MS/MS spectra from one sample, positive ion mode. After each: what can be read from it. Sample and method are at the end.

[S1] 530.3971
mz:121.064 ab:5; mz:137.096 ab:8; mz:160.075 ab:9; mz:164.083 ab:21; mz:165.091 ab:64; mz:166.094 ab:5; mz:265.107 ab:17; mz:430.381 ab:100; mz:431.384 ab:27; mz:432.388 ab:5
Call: Low-mass fragments fit 165.091 C10H13O2+, 137.096 C9H13O+. Formula: undetermined. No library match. Retention 8.5 min.

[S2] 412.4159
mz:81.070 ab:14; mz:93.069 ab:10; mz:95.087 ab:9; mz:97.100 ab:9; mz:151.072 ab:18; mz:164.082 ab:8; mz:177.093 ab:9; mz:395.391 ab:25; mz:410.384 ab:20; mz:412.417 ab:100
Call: Tentative composition C26H54NO2+. This scan alone may not settle the call. Retention 8.5 min.

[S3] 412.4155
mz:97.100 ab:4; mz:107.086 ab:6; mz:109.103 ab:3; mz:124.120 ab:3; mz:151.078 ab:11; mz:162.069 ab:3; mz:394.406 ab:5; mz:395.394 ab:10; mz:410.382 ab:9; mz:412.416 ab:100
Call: Tentative composition C26H54NO2+. Retention 8.6 min.

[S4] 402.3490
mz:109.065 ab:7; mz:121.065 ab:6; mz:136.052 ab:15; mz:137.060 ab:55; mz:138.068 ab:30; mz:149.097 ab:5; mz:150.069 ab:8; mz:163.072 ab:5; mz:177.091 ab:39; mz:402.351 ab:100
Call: Low-mass fragments fit 149.097 C10H13O+, 121.065 C8H9O+, 109.065 C7H9O+. Formula: undetermined. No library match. Retention 8.6 min.

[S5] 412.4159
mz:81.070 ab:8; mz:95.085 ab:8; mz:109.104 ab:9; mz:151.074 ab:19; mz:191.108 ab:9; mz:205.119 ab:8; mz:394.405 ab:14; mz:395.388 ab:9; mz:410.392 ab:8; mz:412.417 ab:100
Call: Tentative composition C26H54NO2+. This scan alone may not settle the call. Retention 8.6 min.

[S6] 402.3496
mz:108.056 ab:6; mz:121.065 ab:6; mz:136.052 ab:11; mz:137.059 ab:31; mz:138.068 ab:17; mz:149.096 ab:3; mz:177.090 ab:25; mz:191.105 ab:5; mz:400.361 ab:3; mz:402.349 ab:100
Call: Low-mass fragments fit 121.065 C8H9O+, 108.056 C5H6N3+. Formula: undetermined. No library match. Retention 8.6 min.

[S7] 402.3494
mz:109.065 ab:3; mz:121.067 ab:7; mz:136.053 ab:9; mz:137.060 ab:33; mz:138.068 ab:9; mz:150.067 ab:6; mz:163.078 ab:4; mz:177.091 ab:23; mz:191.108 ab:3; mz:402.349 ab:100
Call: Low-mass fragments fit 137.060 C8H9O2+, 109.065 C7H9O+. Formula: undetermined. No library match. Retention 8.6 min.

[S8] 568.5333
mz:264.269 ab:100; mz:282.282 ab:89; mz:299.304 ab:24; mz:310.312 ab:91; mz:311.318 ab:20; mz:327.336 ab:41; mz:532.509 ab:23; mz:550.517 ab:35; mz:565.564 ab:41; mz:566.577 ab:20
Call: Formula: undetermined. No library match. Retention 8.6 min.

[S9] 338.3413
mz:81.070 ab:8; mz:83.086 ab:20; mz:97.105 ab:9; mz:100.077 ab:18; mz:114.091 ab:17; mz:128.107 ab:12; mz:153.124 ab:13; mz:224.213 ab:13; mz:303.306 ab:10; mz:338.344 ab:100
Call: Tentatively the lipid FA 22:1 amide (C22H43NO, [M+H]+). Confidence 0.55. Retention 8.6 min.
Peaks: 338.344: C22H44NO+ precursor; 128.107: C7H14NO+; 114.091: C6H12NO+; 100.077: C5H10NO+; 83.086: C6H11+; 81.070: C6H9+

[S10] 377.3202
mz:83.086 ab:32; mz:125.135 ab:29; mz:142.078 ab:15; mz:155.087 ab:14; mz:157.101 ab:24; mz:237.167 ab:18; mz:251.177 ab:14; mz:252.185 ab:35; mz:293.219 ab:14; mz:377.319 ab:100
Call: Low-mass fragments fit 83.086 C6H11+. Formula: undetermined. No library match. Retention 8.7 min.

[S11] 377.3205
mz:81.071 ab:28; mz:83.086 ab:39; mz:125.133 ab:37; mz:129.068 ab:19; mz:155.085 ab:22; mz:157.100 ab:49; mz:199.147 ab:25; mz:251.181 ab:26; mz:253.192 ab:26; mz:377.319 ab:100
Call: Low-mass fragments fit 125.133 C9H17+, 83.086 C6H11+. Formula: undetermined. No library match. Retention 8.7 min.

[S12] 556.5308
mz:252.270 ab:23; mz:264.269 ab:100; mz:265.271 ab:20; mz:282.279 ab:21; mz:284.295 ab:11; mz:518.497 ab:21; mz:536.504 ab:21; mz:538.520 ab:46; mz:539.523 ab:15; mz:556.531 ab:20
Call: Tentatively the lipid Cer 34:0;O3 (C34H69NO4, [M+H]+). Confidence 0.56. Retention 8.7 min.
Peaks: 556.531: C34H70NO4+ precursor; 538.520: C34H68NO3+ (loss of H2O); 284.295: C18H38NO+; 282.279: C18H36NO+; 264.269: C18H34N+; 252.270: C17H34N+

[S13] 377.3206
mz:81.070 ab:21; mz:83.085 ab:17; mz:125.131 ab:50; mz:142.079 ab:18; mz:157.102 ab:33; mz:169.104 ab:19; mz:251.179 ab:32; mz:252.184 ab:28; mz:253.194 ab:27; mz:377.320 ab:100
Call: Composition C28H41+; not identified further. Retention 8.7 min.

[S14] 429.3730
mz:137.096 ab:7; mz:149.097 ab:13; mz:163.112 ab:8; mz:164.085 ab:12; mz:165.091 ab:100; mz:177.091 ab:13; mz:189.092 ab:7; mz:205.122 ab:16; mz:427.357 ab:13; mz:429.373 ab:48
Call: Tentatively CC(C)=CCCC(C)CCCC(C)CCCC1(C)CCc2c(C)c(O)c(C)c(C)c2O1 or a related isomer (C29H48O2, [M+H]+). Confidence 0.51. Retention 8.7 min.
Peaks: 429.373: C29H49O2+ precursor; 205.122: C13H17O2+; 189.092: C12H13O2+; 177.091: C11H13O2+; 165.091: C10H13O2+; 163.112: C11H15O+; 149.097: C10H13O+; 137.096: C9H13O+
Ranked candidates for C29H48O2 [M+H]+: CC(C)=CCCC(C)CCCC(C)CCCC1(C)CCc2c(C)c(O)c(C)c(C)c2O1 (0.41); Cc1c(C)c2c(c(C)c1O)CCC(C)(CCCC(C)CCCC(C)CCC1CC1C)O2 (0.07); something else (0.52)

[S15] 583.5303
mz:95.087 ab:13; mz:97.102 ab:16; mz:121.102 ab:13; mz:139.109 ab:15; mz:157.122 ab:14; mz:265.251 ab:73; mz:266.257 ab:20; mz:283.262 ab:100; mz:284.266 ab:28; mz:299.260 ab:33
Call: Composition C36H71O5+; not identified further. This scan alone may not settle the call. Retention 8.8 min.

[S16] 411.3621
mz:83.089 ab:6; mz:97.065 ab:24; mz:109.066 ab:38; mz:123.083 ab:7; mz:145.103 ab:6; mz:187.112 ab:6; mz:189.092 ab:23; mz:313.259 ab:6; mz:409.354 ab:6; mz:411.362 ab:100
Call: Tentative composition C29H47O+. Retention 8.8 min.

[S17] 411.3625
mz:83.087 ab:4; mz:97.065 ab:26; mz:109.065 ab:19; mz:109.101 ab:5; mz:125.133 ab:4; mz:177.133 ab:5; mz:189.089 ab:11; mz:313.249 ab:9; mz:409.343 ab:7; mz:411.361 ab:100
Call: Likely formula C29H46O ([M+H]+, ion C29H47O+). Class: Steroids and steroid derivatives. Confidence 0.74. Retention 8.8 min.
Peaks: 411.361: C29H47O+ precursor; 125.133: C9H17+; 109.101: C8H13+; 109.065: C7H9O+; 97.065: C6H9O+
Ranked candidates for C29H46O [M+H]+: Stigmasta-4,22-dien-3-one, CCC(C=CC(C)C1CCC2C3CCC4=CC(=O)CCC4(C)C3CCC12C)C(C)C (0.09); C=C(CCC(C)C1CCC2C3CCC4=CC(=O)CCC4(C)C3CCC12C)C(C)(C)C (0.09); CC(C)=C(C)CCC(C)C1CCC2C3C(C)CC4=CC(=O)CCC4(C)C3CCC12C (0.08); CCC(=CCC(C)C)C(C)C1CCC2C3CCC4=CC(=O)CCC4(C)C3CCC12C (0.06); C=C(C)C(C)(C)CCC(C)C1CCC2C3CCC4=CC(=O)CCC4(C)C3CCC12C (0.05); something else (0.63)

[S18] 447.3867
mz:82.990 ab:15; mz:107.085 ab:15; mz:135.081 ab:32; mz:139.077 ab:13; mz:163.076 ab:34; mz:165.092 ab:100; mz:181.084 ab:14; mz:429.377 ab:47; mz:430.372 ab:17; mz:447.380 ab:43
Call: Neutral losses: H2O to 429.377. Low-mass fragments fit 135.081 C9H11O+. Formula: undetermined. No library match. Retention 8.8 min.

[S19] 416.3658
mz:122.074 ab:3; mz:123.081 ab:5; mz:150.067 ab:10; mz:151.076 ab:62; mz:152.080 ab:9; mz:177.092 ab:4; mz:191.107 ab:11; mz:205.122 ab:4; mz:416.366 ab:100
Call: Low-mass fragments fit 151.076 C9H11O2+. Candidate ion formulas, none certain: C24H51NO2P+ (63% of fragment height). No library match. Retention 8.9 min.

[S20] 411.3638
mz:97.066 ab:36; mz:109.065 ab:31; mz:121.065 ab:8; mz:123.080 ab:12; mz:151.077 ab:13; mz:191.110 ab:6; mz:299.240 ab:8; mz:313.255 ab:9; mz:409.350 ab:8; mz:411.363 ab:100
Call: Tentative composition C29H47O+. This scan alone may not settle the call. Retention 8.9 min.

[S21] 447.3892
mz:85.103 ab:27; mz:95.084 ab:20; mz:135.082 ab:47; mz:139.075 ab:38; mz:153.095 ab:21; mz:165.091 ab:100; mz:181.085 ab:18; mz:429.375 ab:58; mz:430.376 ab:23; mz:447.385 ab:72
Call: Formula: undetermined. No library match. Retention 8.9 min.

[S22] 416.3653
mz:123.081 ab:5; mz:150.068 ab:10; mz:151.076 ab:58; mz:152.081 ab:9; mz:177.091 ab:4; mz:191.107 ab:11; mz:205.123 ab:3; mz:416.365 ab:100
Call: Low-mass fragments fit 151.076 C9H11O2+, 123.081 C8H11O+. Candidate ion formulas, none certain: C24H51NO2P+ (69% of fragment height). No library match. Retention 8.9 min.

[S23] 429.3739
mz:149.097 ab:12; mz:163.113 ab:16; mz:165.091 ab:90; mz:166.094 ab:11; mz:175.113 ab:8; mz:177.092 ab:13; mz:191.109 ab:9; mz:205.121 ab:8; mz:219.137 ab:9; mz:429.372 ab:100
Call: Composition C29H49O2+; not identified further. This scan alone may not settle the call. Confidence 0.97. Retention 8.9 min.
Peaks: 429.372: C29H49O2+ precursor; 177.092: C11H13O2+; 165.091: C10H13O2+; 149.097: C10H13O+

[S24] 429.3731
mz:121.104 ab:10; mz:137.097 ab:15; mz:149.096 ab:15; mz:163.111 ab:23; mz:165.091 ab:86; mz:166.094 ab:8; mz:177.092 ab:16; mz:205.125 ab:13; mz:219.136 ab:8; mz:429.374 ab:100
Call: Composition C29H49O2+; not identified further. This scan alone may not settle the call. Confidence 0.96. Retention 8.9 min.
Peaks: 429.374: C29H49O2+ precursor; 177.092: C11H13O2+; 165.091: C10H13O2+; 163.111: C11H15O+; 149.096: C10H13O+; 137.097: C9H13O+

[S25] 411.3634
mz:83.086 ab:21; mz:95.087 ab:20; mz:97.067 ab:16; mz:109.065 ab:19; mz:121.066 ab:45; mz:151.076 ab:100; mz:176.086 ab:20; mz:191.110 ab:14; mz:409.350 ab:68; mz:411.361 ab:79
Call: Tentative composition C29H47O+. This scan alone may not settle the call. Retention 8.9 min.

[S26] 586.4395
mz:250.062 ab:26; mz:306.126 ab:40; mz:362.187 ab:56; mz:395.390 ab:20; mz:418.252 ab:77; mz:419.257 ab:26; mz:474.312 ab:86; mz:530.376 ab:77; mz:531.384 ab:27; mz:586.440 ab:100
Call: Likely formula C36H60NO3P ([M+H]+, ion C36H61NO3P+). Class: Benzene and substituted derivatives. Confidence 0.79. Retention 8.9 min.
Peaks: 586.440: C36H61NO3P+ precursor; 531.384: C32H54NO3P+•; 530.376: C32H53NO3P+ (loss of C4H8); 418.252: C24H37NO3P+ (loss of C12H24); 362.187: C20H29NO3P+; 306.126: C16H21NO3P+
Ranked candidates for C36H60NO3P [M+H]+: CCCCN(CCCC)P(=O)(Oc1ccc(C(C)(C)C)cc1C(C)(C)C)Oc1ccc(C(C)(C)C)cc1C(C)(C)C (in silico) (0.11); CC(C)(C)c1cc(C(C)(C)C)c(OP(N)(=O)Oc2c(C(C)(C)C)cc(C(C)(C)C)cc2C(C)(C)C)c(C(C)(C)C)c1 (in silico) (0.03); something else (0.86)

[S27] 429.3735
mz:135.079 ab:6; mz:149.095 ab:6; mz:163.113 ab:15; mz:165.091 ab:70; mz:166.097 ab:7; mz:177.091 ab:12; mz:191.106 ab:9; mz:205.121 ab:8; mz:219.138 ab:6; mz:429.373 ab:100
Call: Composition C29H49O2+; not identified further. This scan alone may not settle the call. Confidence 0.96. Retention 8.9 min.
Peaks: 429.373: C29H49O2+ precursor; 219.138: C14H19O2+; 177.091: C11H13O2+; 165.091: C10H13O2+; 163.113: C11H15O+

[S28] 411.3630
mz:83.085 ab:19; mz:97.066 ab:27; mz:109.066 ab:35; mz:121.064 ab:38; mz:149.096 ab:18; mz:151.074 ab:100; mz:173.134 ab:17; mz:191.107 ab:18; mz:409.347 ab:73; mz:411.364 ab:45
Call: Composition C29H47O+; not identified further. This scan alone may not settle the call. Retention 8.9 min.

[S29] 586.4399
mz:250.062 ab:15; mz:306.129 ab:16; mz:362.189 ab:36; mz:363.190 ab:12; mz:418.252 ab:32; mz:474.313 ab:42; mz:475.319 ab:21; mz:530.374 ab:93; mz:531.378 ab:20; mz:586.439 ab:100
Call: Likely formula C36H60NO3P ([M+H]+, ion C36H61NO3P+). Retention 8.9 min.

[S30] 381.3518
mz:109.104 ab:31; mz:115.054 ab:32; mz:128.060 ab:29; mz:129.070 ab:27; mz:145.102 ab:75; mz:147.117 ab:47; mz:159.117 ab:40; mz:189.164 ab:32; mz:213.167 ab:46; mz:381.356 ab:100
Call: Low-mass fragments fit 159.117 C12H15+, 147.117 C11H15+, 129.070 C10H9+. Formula: undetermined. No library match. Retention 8.9 min.

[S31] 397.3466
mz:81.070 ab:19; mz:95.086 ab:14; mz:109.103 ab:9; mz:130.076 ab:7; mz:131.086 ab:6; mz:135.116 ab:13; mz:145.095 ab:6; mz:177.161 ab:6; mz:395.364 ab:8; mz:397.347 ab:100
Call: Composition C28H45O+; not identified further. Retention 9.0 min.

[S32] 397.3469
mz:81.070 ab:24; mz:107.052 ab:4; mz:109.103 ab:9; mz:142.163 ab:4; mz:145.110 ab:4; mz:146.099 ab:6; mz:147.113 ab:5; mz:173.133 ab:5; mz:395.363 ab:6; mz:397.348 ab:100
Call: Composition C28H45O+; not identified further. Retention 9.0 min.

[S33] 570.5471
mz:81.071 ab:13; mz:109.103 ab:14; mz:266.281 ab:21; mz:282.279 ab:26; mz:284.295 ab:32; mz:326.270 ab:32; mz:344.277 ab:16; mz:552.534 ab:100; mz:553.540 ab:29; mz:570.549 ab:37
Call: Composition C35H72NO4+; not identified further. This scan alone may not settle the call. Retention 9.0 min.

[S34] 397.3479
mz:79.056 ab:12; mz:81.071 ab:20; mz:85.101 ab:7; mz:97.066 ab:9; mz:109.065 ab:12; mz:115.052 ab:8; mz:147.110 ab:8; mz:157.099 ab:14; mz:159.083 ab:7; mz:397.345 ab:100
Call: Composition C28H45O+; not identified further. This scan alone may not settle the call. Retention 9.0 min.

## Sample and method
Species: Homo sapiens
MS platform: maXis
Study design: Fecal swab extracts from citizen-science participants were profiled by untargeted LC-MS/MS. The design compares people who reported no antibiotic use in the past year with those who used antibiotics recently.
Run details: method: RP C18 LC-MS/MS positive, maXis qTOF; extract: 90% ethanol; material: feces (swab extract)
Project: AMG 500 antibiotics 09222016
